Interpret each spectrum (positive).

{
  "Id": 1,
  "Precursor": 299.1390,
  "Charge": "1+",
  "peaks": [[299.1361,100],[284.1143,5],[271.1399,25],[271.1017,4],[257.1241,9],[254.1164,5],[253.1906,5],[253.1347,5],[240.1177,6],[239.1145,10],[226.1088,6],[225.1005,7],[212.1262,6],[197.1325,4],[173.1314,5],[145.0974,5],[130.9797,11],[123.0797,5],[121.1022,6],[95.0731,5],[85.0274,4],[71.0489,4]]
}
Losses from the precursor: CH3NO to 254.1164. No formula scored well. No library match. RT 15.3 min.

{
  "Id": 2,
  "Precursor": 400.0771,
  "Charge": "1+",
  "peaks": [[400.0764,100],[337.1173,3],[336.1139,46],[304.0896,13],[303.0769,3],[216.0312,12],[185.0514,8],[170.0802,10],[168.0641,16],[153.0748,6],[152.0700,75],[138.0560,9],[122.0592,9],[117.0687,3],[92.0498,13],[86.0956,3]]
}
Likely COc1ccnc(CS(=O)(=O)c2nc3ccc(OC(F)F)cc3[nH]2)c1OC (C16H15F2N3O5S, [M+H]+). Likely class: Benzimidazoles. Confidence 0.79. RT 15.3 min.
Ranked candidates for C16H15F2N3O5S [M+H]+: COc1ccnc(CS(=O)(=O)c2nc3ccc(OC(F)F)cc3[nH]2)c1OC, p=79% | not listed, p=21%
Peak formulas, by exact mass: 86.0956 = C5H12N+ | 122.0592 = C7H8NO+ | 138.0560 = C4H9FNO3+ | 152.0700 = C8H10NO2+ (piece *Cc1nccc(OC)c1OC) | 336.1139 = C16H16F2N3O3+ | 400.0764 = C16H16F2N3O5S+ (precursor)

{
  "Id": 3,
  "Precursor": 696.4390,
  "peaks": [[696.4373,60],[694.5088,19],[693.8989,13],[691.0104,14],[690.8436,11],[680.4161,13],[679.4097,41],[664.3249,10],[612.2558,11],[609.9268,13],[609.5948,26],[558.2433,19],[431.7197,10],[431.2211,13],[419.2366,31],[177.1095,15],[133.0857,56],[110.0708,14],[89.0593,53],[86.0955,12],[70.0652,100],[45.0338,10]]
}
Tentative composition C30H66NO16+. Confidence 0.76. RT 15.4 min.
Peak formulas, by exact mass: 45.0338 = C2H5O+ | 89.0593 = C4H9O2+ | 133.0857 = C6H13O3+ | 679.4097 = C30H63O16+ | 696.4373 = C30H66NO16+ (precursor)

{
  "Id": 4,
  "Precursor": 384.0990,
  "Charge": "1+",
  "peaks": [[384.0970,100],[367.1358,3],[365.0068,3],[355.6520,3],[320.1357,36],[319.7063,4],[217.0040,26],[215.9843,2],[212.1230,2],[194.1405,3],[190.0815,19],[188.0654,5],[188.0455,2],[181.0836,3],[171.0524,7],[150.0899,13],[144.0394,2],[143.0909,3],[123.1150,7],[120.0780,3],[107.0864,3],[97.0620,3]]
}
Likely Omeprazole sulfone, COc1ccc2nc(S(=O)(=O)Cc3ncc(C)c(OC)c3C)[nH]c2c1 (C17H19N3O4S, [M+Na]+). Likely class: Benzimidazoles. Confidence 0.81. RT 15.5 min.
Ranked candidates for C17H19N3O4S [M+Na]+: Omeprazole sulfone, COc1ccc2nc(S(=O)(=O)Cc3ncc(C)c(OC)c3C)[nH]c2c1, p=81% | 5-hydroxyomeprazole, COc1ccc2nc([S+]([O-])Cc3ncc(CO)c(OC)c3C)[nH]c2c1, p=5% | not listed, p=14%
Peak formulas, by exact mass: 97.0620 = C4H10NaO+ | 120.0780 = C6H11NNa+ | 144.0394 = C4H6N3O3+ | 171.0524 = C8H8N2NaO+ | 181.0836 = C8H14NaO3+ | 188.0654 = C6H10N3O4+ | 190.0815 = C6H12N3O4+ | 217.0040 = C8H6N2NaO2S+ | 320.1357 = C17H19N3NaO2+ | 384.0970 = C17H19N3NaO4S+ (precursor)

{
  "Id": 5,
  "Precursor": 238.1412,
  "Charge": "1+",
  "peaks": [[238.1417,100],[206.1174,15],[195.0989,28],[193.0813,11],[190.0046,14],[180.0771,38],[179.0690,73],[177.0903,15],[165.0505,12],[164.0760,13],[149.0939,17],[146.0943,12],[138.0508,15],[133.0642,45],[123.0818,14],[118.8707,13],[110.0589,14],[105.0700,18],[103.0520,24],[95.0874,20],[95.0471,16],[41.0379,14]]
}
Low-mass fragments fit 41.0379 C3H5+. No formula scored well. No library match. RT 15.6 min.

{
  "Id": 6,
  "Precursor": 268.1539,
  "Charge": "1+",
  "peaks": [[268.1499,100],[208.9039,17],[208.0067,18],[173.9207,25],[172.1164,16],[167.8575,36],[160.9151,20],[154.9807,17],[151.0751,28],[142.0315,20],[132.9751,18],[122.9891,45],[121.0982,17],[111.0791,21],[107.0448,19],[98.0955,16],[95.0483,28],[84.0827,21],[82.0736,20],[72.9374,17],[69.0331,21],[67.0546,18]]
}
Low-mass fragments fit 98.0955 C6H12N+, 67.0546 C5H7+. No formula scored well. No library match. RT 15.6 min.

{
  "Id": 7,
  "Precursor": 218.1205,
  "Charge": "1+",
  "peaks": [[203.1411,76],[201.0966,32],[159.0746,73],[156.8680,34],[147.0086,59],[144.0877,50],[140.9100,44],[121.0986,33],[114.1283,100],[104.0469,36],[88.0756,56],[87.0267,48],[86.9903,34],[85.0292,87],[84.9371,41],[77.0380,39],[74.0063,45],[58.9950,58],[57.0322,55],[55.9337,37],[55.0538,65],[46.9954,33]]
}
Tentative composition C10H20NO2S+. This spectrum alone may not be enough to confirm it. RT 15.7 min.

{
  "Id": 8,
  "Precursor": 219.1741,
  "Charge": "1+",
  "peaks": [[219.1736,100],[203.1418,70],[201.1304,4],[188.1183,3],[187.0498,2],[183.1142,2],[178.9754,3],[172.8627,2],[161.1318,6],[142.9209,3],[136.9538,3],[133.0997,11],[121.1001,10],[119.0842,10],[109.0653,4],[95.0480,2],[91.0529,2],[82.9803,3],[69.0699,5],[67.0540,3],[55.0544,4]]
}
[M+H-H2O]+ of C15H24O2; a weak lead is 3,5-Di-tert-butyl-4-hydroxybenzyl alcohol, CC(C)(C)c1cc(CO)cc(C(C)(C)C)c1O or something close to it. Likely class: Benzene and substituted derivatives. Confidence 0.56. RT 15.7 min.
Ranked candidates for C15H24O2 [M+H-H2O]+: 3,5-Di-tert-butyl-4-hydroxybenzyl alcohol, CC(C)(C)c1cc(CO)cc(C(C)(C)C)c1O, p=32% | 2,6-di-tert-butyl-4-methoxyphenol, COc1cc(C(C)(C)C)c(O)c(C(C)(C)C)c1, p=3% | not listed, p=65%
Peak formulas, by exact mass: 55.0544 = C4H7+ | 67.0540 = C5H7+ | 69.0699 = C5H9+ | 109.0653 = C7H9O+ | 121.1001 = C9H13+ | 161.1318 = C12H17+ | 203.1418 = C14H19O+ | 219.1736 = C15H23O+ (precursor)

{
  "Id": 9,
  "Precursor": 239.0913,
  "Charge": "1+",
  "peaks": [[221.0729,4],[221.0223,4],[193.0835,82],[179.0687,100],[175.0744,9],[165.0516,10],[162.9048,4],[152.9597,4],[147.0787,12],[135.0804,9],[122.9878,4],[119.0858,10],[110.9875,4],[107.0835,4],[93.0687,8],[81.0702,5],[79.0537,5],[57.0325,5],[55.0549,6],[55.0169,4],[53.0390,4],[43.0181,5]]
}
Tentative composition C12H15O5+. This spectrum alone may not be enough to confirm it. RT 15.7 min.

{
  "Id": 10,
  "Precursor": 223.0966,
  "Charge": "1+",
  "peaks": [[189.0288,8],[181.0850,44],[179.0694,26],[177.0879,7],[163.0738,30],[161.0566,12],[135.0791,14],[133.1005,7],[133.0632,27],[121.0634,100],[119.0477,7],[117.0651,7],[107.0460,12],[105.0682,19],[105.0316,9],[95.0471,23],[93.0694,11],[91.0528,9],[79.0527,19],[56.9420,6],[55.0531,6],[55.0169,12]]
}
Tentative composition C12H15O4+. This spectrum alone may not be enough to confirm it. RT 15.8 min.

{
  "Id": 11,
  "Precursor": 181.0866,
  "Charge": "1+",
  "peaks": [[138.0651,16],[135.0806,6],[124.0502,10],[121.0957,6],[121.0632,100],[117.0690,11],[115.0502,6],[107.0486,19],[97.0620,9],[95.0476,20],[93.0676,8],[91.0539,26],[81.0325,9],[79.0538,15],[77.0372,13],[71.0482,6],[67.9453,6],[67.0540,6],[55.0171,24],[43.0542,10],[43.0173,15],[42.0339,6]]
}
Low-mass fragments fit 135.0806 C9H11O+, 117.0690 C9H9+, 91.0539 C7H7+, 79.0538 C6H7+, 67.0540 C5H7+, 55.0171 C3H3O+, 43.0542 C3H7+, 43.0173 C2H3O+, 42.0339 C2H4N+. Commonly read as 91.0539 (benzyl or tropylium), though other structures fit. No formula scored well. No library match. RT 15.8 min.

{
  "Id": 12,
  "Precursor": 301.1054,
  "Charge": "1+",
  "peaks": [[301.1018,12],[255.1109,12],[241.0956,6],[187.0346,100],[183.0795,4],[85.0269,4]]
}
The ion is C15H18NaO5+. This ion alone may not settle the call. Some main peaks are unassigned, so the spectrum may be mixed. RT 15.8 min.

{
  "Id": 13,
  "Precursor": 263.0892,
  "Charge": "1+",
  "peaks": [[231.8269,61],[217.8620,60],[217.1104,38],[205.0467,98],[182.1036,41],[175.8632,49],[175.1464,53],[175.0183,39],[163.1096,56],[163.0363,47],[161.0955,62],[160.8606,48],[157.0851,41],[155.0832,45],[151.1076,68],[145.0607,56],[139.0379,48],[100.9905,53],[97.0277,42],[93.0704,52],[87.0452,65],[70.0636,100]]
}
Low-mass fragments fit 93.0704 C7H9+. No formula scored well. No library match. RT 15.8 min.

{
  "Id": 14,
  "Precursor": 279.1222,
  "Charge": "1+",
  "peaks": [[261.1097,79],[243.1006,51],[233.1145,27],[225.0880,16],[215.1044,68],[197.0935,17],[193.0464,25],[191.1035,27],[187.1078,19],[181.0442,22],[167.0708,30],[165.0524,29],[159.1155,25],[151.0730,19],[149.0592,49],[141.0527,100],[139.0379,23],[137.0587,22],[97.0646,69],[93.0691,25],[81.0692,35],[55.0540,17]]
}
The ion is C15H19O5+. This scan alone may not settle the call. RT 15.8 min.

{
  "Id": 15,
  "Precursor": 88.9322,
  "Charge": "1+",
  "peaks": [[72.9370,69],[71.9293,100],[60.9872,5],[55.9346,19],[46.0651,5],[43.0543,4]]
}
Reads as inorganic or metal-containing ion. Confidence 0.80. RT 15.9 min.

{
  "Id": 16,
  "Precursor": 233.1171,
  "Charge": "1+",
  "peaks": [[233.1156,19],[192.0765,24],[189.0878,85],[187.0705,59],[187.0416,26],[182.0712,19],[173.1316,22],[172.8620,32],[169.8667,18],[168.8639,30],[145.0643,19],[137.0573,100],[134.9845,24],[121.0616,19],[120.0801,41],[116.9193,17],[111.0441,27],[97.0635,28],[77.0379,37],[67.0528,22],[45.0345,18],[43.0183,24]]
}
Low-mass fragments fit 173.1316 C13H17+, 111.0441 C6H7O2+, 77.0379 C6H5+, 43.0183 C2H3O+. No formula scored well. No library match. RT 16.0 min.

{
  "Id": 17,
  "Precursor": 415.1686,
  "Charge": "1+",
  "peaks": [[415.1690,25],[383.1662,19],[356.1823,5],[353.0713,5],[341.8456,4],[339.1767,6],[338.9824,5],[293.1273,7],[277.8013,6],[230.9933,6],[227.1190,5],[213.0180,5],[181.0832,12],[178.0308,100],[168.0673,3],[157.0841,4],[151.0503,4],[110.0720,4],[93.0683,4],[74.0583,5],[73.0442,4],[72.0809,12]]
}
[M+H]+ of C22H26N2O4S; best candidate, uncertain: Diltiazem, COc1ccc(C2Sc3ccccc3N(CCN(C)C)C(=O)C2OC(C)=O)cc1. Likely class: Benzothiazepines. Confidence 0.58. RT 16.0 min.
Ranked candidates for C22H26N2O4S [M+H]+: Diltiazem, COc1ccc(C2Sc3ccccc3N(CCN(C)C)C(=O)C2OC(C)=O)cc1, p=58% | not listed, p=42%
Peak formulas, by exact mass: 72.0809 = C4H10N+ | 178.0308 = C9H8NOS+ | 293.1273 = C18H17N2O2+ | 415.1690 = C22H27N2O4S+ (precursor)

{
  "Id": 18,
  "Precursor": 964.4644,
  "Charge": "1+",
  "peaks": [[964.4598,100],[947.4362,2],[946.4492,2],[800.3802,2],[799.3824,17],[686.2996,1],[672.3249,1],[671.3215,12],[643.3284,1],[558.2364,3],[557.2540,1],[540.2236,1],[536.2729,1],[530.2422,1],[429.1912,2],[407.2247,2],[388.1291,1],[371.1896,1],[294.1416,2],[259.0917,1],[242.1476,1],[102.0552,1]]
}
Losses from the precursor: NH3 to 947.4362, H2O to 946.4492. Low-mass fragments fit 102.0552 C4H8NO2+. No formula scored well. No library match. RT 16.0 min.

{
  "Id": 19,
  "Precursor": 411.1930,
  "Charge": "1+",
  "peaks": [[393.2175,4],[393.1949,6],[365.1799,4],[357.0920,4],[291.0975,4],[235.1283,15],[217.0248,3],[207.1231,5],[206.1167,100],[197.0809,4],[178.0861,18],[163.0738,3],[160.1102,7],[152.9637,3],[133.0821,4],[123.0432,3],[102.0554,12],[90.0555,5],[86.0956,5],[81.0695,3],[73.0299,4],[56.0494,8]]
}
[M+H]+ of C23H26N2O5; a weak lead is Quinaprilat, CC(NC(CCc1ccccc1)C(=O)O)C(=O)N1Cc2ccccc2CC1C(=O)O or something close to it. Likely class: Carboxylic acids and derivatives. Confidence 0.58. RT 16.1 min.
Ranked candidates for C23H26N2O5 [M+H]+: Quinaprilat, CC(NC(CCc1ccccc1)C(=O)O)C(=O)N1Cc2ccccc2CC1C(=O)O, p=58% | CC(NC(CCc1ccccc1)C(=O)O)C(=O)N1CCc2ccccc2C1C(=O)O, p=4% | COC(=O)C1Cc2ccccc2N1C(=O)C(C)NC(CCc1ccccc1)C(=O)O (in silico), p=3% | not listed, p=35%
Peak formulas, by exact mass: 56.0494 = C3H6N+ | 86.0956 = C5H12N+ | 90.0555 = C3H8NO2+ | 102.0554 = C4H8NO2+ | 178.0861 = C10H12NO2+ | 197.0809 = C10H13O4+ | 206.1167 = C12H16NO2+ | 207.1231 = C9H19O5+ | 235.1283 = C9H19N2O5+

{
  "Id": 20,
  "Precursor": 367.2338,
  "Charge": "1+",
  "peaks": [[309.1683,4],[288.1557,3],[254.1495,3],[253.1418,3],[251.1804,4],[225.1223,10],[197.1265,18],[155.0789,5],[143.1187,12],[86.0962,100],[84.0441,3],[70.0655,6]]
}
Low-mass fragments fit 143.1187 C7H15N2O+, 86.0962 C5H12N+, 70.0655 C4H8N+. Commonly read as 86.0962 (leucine or isoleucine immonium), though other structures fit. Tentative formulas, best first: C18H31N4O4+ (80% of fragment height). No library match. RT 16.1 min.

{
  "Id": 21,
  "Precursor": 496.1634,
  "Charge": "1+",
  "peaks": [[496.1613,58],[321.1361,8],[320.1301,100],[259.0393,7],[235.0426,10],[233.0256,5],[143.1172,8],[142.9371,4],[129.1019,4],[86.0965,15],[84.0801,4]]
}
Losses from the precursor: C6H8O6 to 320.1301. Low-mass fragments fit 86.0965 C5H12N+. Commonly read as 86.0965 (leucine or isoleucine immonium), though other structures fit. No formula scored well. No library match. RT 16.2 min.

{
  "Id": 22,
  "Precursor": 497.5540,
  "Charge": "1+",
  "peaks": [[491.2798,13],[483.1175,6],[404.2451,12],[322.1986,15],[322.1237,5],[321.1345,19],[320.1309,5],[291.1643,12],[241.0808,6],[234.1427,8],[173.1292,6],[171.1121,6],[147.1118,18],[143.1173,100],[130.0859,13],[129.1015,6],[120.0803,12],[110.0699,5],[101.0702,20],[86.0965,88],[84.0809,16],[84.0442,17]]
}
Low-mass fragments fit 147.1118 C6H15N2O2+, 120.0803 C8H10N+, 101.0702 C4H9N2O+, 86.0965 C5H12N+, 84.0809 C5H10N+, 84.0442 C4H6NO+. Commonly read as 86.0965 (leucine or isoleucine immonium), 84.0809 (lysine or pipecolate immonium), 84.0442 (glutamate or glutamine fragment), though other structures fit. No formula scored well. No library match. RT 16.2 min.

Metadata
Source: Homo sapiens
MS platform: 6545 Q-TOF LC/MS
Study: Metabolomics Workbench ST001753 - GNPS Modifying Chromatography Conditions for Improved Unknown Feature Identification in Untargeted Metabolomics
